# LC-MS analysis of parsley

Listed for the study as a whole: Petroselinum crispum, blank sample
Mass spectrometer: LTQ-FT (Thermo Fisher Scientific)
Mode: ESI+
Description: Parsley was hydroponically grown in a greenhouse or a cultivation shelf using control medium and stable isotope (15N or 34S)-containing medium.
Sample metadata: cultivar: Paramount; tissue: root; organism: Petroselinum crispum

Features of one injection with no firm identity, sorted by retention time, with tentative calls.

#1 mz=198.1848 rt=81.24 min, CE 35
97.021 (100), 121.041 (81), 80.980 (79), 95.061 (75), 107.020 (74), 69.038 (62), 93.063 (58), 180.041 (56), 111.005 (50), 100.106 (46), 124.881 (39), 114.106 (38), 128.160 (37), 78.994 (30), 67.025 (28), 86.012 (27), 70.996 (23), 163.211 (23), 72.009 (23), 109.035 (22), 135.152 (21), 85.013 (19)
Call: Best ion formula, uncertain: C12H24NO+. Some main peaks are unassigned, so the spectrum may be mixed.

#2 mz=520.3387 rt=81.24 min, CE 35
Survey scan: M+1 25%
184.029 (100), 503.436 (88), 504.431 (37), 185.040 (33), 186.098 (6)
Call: Best ion formula, uncertain: C26H51NO7P+. This scan alone may not settle the call.
Peaks: 184.029 = C8H9O3P+•

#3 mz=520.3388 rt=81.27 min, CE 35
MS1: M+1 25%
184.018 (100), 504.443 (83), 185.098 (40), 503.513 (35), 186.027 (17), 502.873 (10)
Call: Best ion formula, uncertain: C26H51NO7P+. This scan alone may not settle the call. Some main peaks are unassigned, so the spectrum may be mixed.

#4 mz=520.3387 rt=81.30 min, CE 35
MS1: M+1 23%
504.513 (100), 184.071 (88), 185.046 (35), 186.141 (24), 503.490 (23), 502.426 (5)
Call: Best ion formula, uncertain: C26H51NO7P+.

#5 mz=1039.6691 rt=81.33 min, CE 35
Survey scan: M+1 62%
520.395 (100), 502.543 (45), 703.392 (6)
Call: Best ion formula, uncertain: C52H101N2O14P2+. This ion alone may not settle the call. Some main peaks are unassigned, so the spectrum may be mixed.

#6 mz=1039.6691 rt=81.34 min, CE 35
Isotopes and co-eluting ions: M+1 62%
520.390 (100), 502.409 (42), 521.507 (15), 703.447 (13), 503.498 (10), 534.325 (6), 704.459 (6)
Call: Best ion formula, uncertain: C52H101N2O14P2+. This ion alone may not settle the call. Some main peaks are unassigned, so the spectrum may be mixed.

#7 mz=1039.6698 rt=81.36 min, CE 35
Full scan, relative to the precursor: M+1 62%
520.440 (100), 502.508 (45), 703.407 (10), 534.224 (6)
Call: Best ion formula, uncertain: C52H101N2O14P2+. This ion alone may not settle the call. Some main peaks are unassigned, so the spectrum may be mixed.

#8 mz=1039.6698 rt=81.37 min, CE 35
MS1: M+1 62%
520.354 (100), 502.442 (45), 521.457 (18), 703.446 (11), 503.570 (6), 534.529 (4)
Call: Best ion formula, uncertain: C52H101N2O14P2+. This ion alone may not settle the call. Some main peaks are unassigned, so the spectrum may be mixed.

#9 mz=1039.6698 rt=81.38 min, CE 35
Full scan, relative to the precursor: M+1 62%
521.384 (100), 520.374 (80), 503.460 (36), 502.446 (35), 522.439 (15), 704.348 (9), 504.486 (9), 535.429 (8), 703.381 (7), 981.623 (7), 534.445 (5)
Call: Best ion formula, uncertain: C52H101N2O14P2+. This ion alone may not settle the call. Some main peaks are unassigned, so the spectrum may be mixed.

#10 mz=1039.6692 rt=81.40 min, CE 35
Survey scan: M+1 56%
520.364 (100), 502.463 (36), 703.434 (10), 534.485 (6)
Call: Best ion formula, uncertain: C52H101N2O14P2+. This ion alone may not settle the call. Some main peaks are unassigned, so the spectrum may be mixed.

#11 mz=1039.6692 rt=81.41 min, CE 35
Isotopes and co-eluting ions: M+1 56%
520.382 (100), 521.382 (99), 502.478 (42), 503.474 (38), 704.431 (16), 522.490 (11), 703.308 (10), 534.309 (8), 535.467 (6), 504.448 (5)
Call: Best ion formula, uncertain: C52H101N2O14P2+. This ion alone may not settle the call. Some main peaks are unassigned, so the spectrum may be mixed.

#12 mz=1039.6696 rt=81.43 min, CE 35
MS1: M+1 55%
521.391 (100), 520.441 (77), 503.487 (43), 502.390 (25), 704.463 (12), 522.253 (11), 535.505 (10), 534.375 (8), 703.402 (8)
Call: Best ion formula, uncertain: C52H101N2O14P2+. This ion alone may not settle the call. Some main peaks are unassigned, so the spectrum may be mixed.

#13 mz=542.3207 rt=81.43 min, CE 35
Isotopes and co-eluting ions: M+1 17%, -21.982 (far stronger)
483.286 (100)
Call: Tentatively the lipid LPC 18:2 (C26H50NO7P, [M+Na]+). This ion alone may not settle the call.

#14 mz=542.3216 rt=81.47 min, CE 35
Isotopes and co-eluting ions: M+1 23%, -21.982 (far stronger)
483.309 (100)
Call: Best ion formula, uncertain: C26H50NNaO7P+. This ion alone may not settle the call.

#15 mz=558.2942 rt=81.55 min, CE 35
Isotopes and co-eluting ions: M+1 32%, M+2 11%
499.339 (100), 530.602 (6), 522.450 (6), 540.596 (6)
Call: Best ion formula, uncertain: C26H50KNO7P+. This ion alone may not settle the call. Some main peaks are unassigned, so the spectrum may be mixed.

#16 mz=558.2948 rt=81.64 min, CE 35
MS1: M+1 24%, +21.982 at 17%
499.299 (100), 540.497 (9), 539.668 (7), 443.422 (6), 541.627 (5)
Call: Best ion formula, uncertain: C26H50KNO7P+. This ion alone may not settle the call.

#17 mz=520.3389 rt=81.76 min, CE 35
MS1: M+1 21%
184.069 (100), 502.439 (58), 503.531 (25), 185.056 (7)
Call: Best ion formula, uncertain: C26H51NO7P+. This scan alone may not settle the call.

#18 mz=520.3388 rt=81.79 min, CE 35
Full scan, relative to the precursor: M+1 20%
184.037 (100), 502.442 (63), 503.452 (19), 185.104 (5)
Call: Tentatively the lipid LPC 18:2 (C26H50NO7P, [M+H]+). This scan alone may not settle the call.
Peaks: 184.037 = C4H11NO5P+

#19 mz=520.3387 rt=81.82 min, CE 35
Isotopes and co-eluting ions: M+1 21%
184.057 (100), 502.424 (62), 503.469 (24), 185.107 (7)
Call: Best ion formula, uncertain: C26H51NO7P+. This scan alone may not settle the call.

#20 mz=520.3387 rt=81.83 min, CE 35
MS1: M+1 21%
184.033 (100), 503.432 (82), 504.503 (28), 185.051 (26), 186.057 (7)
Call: Best ion formula, uncertain: C26H51NO7P+. This scan alone may not settle the call.

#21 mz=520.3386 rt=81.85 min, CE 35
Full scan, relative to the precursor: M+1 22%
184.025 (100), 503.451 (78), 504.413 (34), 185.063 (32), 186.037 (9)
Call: Best ion formula, uncertain: C26H51NO7P+. This scan alone may not settle the call. Some main peaks are unassigned, so the spectrum may be mixed.

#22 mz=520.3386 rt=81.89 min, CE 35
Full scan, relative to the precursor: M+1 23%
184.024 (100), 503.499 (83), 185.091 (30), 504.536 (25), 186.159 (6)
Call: Best ion formula, uncertain: C26H51NO7P+. This scan alone may not settle the call. Some main peaks are unassigned, so the spectrum may be mixed.
